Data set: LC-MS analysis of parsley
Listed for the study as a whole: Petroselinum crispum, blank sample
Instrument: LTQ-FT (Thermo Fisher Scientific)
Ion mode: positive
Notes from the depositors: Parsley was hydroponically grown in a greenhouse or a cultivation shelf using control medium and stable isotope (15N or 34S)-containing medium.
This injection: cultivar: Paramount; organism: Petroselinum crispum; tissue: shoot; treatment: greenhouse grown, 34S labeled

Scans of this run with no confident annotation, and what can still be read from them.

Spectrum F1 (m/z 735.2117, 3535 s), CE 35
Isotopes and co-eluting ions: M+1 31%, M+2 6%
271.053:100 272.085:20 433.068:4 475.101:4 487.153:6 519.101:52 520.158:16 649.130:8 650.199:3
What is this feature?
Ranked ion formulas (unconfirmed): C28H40N4O17P+ 0.29.

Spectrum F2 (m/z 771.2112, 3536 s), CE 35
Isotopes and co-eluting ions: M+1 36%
271.060:100[C15H11O5+] 301.146:11
Which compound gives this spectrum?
C37H39O18+; most likely C37H39O18 as [M]+. No structure assigned. Confidence 0.72.
Possible structures (probability): CC(=O)OCC1OC(Oc2cc(O)c3c(=O)c(-c4ccc(O)cc4)coc3c2)C=CC1OC1OC(COC(C)=O)C(OC(C)=O)C(OC(C)=O)C1OC(C)=O as [M+H]+ 17%; Pelargonidin 3-(6''-ferulylglucoside)-5-glucoside, COc1cc(C=CC(=O)OCC2OC(Oc3cc4c(OC5OC(CO)C(O)C(O)C5O)cc(O)cc4[o+]c3-c3ccc(O)cc3)C(O)C(O)C2O)ccc1O as [M]+ 5%; not listed 78%

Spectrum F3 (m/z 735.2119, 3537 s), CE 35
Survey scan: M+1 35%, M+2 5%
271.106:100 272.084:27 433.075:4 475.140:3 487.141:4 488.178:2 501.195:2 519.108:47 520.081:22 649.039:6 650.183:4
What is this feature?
Ranked ion formulas (unconfirmed): C28H40N4O17P+ 0.09.

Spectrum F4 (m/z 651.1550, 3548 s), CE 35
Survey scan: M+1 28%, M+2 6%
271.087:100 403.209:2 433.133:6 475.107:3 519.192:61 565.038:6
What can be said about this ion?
Ranked ion formulas (unconfirmed): C21H37N2O17P2+ 0.27.

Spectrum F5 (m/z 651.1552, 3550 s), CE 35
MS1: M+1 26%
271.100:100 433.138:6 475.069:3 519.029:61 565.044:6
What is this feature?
Ranked ion formulas (unconfirmed): C21H37N2O17P2+ 0.43.

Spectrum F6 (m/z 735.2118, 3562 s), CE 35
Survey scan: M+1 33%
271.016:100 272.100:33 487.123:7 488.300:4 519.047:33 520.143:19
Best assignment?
Ranked ion formulas (unconfirmed): C28H40N4O17P+ 0.10.

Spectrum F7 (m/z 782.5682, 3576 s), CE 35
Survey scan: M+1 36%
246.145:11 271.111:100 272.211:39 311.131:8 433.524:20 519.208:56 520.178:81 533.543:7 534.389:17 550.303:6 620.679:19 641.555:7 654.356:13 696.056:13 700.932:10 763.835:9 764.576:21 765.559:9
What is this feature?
Ion formula probably C44H81NO8P+. Much of the strong signal is not assigned to this ion.

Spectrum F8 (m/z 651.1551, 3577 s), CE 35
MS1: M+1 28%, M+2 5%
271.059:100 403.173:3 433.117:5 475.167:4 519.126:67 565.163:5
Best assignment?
Ion formula probably C29H31O17+. This spectrum alone may not be enough to confirm it.

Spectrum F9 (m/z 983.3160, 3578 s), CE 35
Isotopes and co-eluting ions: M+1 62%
283.146:5 325.387:4 335.089:4 367.030:11[C15H11O11+] 385.105:5[C22H18NaO5+] 433.202:8[C27H29O5+] 519.137:59 571.348:14 578.754:4 651.002:5 675.390:4 716.450:4 717.201:11 735.195:100 759.239:4 819.241:12 964.107:5 965.219:20
Best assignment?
Ion formula probably C46H56NaO22+. Confidence 0.55.

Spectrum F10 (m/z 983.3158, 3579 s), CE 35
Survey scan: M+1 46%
270.977:6 349.362:7 355.169:4 367.100:18[C15H20NaO9+] 379.092:7 385.133:16 403.302:9 501.534:5 519.208:100 553.365:6[C36H50NaO3+] 571.394:13 615.182:5[C32H32NaO11+] 713.730:5 717.217:12 735.178:63 759.305:7 819.376:6 965.246:13
Annotation?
Ion formula probably C46H56NaO22+. Confidence 0.57.

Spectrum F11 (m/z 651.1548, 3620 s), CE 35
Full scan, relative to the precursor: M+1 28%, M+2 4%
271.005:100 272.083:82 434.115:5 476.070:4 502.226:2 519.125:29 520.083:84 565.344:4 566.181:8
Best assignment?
Ranked ion formulas (unconfirmed): C23H32N4O16P+ 0.18.

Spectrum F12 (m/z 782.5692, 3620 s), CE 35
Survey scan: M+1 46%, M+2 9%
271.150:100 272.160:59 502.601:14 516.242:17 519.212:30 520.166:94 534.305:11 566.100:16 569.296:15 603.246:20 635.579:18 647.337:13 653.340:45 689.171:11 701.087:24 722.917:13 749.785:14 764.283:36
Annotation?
Ion formula probably C44H81NO8P+. Much of the strong signal is not assigned to this ion.

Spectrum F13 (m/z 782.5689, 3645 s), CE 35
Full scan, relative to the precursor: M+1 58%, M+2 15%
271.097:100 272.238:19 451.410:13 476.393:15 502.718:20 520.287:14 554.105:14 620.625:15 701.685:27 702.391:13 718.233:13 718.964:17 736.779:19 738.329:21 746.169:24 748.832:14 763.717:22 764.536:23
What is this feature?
Tentatively the lipid PC 36:4 (C44H80NO8P, [M+H]+). Much of the strong signal is not assigned to this ion.

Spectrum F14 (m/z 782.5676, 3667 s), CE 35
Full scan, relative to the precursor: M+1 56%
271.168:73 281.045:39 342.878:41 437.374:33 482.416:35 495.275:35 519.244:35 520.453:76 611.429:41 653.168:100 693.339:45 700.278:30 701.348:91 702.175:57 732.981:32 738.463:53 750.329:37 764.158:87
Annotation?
Ion formula probably C44H81NO8P+. A better scan would help confirm this. Much of the strong signal is not assigned to this ion.

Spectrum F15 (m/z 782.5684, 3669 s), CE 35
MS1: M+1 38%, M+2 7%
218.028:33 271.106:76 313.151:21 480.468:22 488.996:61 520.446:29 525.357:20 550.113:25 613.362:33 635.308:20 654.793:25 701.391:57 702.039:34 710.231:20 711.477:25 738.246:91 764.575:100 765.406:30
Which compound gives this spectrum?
Ion formula probably C44H81NO8P+. Much of the strong signal is not assigned to this ion.

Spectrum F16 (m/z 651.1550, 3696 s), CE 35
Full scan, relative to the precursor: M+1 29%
271.025:100 272.067:84[C15H12O5+•] 403.234:3 404.259:3 434.249:8 474.910:4 476.124:6 519.288:28 520.115:83 565.421:4 566.150:8 634.164:5 635.217:2
What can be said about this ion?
The ion is C29H31O17+. A better scan would help confirm this. Confidence 0.98.

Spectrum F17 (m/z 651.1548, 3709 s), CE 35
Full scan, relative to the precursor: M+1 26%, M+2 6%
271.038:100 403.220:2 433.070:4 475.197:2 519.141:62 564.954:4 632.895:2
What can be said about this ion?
The ion is C29H31O17+. A better scan would help confirm this.

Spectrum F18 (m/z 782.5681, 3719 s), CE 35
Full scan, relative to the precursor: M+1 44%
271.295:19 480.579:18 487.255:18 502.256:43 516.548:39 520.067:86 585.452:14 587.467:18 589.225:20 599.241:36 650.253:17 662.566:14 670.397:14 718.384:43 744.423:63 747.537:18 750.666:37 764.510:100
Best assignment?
Ion formula probably C44H81NO8P+. Much of the strong signal is not assigned to this ion.

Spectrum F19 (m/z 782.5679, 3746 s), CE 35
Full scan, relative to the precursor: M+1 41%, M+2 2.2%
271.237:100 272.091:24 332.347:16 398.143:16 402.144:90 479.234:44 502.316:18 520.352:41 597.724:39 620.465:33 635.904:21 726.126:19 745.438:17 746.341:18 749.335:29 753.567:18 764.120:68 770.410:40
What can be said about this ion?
Ion formula probably C44H81NO8P+. Much of the strong signal is not assigned to this ion.

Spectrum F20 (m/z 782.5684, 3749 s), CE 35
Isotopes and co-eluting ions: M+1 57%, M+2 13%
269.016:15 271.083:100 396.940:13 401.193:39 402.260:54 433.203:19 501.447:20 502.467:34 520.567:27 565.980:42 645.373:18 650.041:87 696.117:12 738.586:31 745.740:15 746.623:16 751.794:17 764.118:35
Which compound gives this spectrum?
Likely the lipid PC 36:4 (C44H80NO8P, [M+H]+).

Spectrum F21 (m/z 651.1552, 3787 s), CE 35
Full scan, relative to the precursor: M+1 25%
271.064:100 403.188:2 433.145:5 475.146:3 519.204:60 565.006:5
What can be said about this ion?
Ranked ion formulas (unconfirmed): C21H37N2O17P2+ 0.48.

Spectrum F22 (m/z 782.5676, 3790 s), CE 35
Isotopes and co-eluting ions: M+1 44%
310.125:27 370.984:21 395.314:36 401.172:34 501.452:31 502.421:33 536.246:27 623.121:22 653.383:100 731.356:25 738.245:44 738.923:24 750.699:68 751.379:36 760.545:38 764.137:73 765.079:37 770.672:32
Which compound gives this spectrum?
Ion formula probably C44H81NO8P+. Much of the strong signal is not assigned to this ion.

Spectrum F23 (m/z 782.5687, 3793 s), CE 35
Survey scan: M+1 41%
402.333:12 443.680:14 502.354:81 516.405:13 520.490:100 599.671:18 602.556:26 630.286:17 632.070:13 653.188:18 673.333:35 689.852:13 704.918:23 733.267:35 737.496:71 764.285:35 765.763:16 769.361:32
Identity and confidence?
Ion formula probably C44H81NO8P+. Much of the strong signal is not assigned to this ion.

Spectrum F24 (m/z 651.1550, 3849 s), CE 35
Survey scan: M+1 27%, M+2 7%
271.055:100 403.248:2 433.067:6 475.085:3 501.175:2 519.112:59[C24H23O13+] 565.113:7
Annotation?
C29H31O17+; most likely C29H30O17 as [M+H]+. No structure assigned. Confidence 0.72.

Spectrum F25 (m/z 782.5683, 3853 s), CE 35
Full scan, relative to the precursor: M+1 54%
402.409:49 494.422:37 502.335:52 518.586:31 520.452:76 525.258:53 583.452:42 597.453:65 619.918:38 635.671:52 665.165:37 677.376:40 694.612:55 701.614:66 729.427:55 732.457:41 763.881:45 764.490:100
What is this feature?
Ion formula probably C44H81NO8P+. Much of the strong signal is not assigned to this ion.
